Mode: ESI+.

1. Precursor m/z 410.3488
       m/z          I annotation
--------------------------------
   57.0724         58
   89.0596         91
  115.0745         88 C6H11O2+
  133.0857        180
  149.0234       1000
  167.0335        107
  195.1203        101
  239.1504        714 C10H23O6+
  261.1443         81
  350.1726         83
  351.1851         62
  393.2247        302
  393.3198        659 C21H45O6+ loss of NH3
  410.3494        700 C21H48NO6+ precursor
Result: Likely formula C21H44O6 ([M+NH4]+, ion C21H48NO6+). Likely class: Organooxygen compounds. (p = 0.98). Retention 1.5 min.
Ranked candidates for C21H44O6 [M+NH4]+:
- 2-[2-[2-[2-(2-undecoxyethoxy)ethoxy]ethoxy]ethoxy]ethanol, CCCCCCCCCCCOCCOCCOCCOCCOCCO: 38%
- CCCCCCC(C)CCCOCCOCCOCCOCCOCCO: 10%
- CCCCCCCC(C)CCOCCOCCOCCOCCOCCO: 10%
- CC(C)CCCCCCCCOCCOCCOCCOCCOCCO: 4%
- CCCCC(CC)CCCCOCCOCCOCCOCCOCCO: 3%
- other: 35%

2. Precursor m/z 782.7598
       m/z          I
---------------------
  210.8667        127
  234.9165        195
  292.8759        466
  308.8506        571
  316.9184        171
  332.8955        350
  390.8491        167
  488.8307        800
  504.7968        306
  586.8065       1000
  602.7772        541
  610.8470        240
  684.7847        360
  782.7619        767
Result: Losses from the precursor: H3PO4 to 684.7847. Formula: undetermined. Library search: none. Retention 0.5 min.

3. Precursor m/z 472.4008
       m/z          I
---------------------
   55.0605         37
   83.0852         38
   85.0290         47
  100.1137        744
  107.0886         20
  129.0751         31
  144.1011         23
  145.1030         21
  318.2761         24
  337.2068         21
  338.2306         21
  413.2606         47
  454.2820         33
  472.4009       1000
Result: Fragments with one fitting formula: 85.0290 C4H5O2+, 83.0852 C6H11+. Formula: undetermined. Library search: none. Retention 1.4 min.

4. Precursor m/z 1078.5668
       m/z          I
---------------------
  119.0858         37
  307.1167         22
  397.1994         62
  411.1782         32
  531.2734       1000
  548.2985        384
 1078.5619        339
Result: Tentative composition C66H80NO12+. This ion alone may not settle the call. Much of the strong signal is not assigned to this ion. Retention 2.2 min.

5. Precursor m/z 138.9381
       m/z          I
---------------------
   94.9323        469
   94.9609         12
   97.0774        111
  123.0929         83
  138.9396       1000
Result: Composition C4HClNaS+; not identified further. Retention 0.5 min.

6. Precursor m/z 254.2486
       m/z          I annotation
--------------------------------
   55.0573         45
   59.0625         27
   67.0570         16
   71.0512         19
   81.0705         36    C6H9+
   83.0858         41   C6H11+
   95.0849         35   C7H11+
  116.9678        118
  117.9708         20
  154.1627         22
  172.1697        634 C10H22NO+ loss of C6H10
  195.0361        102
  196.0402         93
  254.2484       1000 C16H32NO+ precursor
Result: Likely formula C16H31NO ([M+H]+, ion C16H32NO+). (p = 0.88). Retention 1.5 min.
Ranked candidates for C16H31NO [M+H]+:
- N-cyclohexyldecanamide, CCCCCCCCCC(=O)NC1CCCCC1: 48%
- other: 52%

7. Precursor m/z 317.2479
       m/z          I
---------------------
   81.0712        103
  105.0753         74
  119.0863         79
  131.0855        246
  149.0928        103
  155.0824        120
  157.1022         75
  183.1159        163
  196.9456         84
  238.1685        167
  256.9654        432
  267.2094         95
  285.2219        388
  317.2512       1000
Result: Losses from the precursor: CH4O to 285.2219. Fragments with one fitting formula: 157.1022 C12H13+, 131.0855 C10H11+, 119.0863 C9H11+, 81.0712 C6H9+. Formula: undetermined. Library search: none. Retention 1.9 min.

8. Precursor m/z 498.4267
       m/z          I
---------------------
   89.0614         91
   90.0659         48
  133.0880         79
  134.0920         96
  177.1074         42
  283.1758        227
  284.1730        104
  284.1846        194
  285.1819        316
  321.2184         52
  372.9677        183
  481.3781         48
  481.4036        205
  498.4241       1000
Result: Tentative composition C26H58NO7+. The selected precursor is its M+2 isotope peak. Retention 2.6 min.

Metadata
Source: Mus musculus
Sample metadata: strain: BTBR; material: sciatic nerve; genotype: ob/+ heterozygote; method: QTOF positive mode; time: 36 weeks of age; treatment: high-fat diet (54% kcal lard)
Dataset: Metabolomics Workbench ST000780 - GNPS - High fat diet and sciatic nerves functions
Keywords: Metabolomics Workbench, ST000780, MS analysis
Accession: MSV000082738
